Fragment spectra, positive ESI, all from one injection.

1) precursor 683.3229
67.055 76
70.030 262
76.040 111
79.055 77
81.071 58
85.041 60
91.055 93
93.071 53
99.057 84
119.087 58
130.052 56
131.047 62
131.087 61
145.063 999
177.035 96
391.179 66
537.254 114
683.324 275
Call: Small ions: 93.071 C7H9+, 91.055 C7H7+, 85.041 C3H5N2O+, 81.071 C6H9+, 79.055 C6H7+, 76.040 C2H6NO2+, 70.030 C3H4NO+, 67.055 C5H7+. No confident formula. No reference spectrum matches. Retention 5.6 min.

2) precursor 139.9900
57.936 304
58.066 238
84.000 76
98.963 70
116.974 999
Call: Reads as inorganic or metal-containing ion. Retention 5.8 min.

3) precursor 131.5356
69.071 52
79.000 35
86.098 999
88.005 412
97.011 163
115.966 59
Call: No confident formula. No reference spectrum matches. Retention 5.8 min.

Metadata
Species: Mus musculus
MS platform: Q Exactive
Study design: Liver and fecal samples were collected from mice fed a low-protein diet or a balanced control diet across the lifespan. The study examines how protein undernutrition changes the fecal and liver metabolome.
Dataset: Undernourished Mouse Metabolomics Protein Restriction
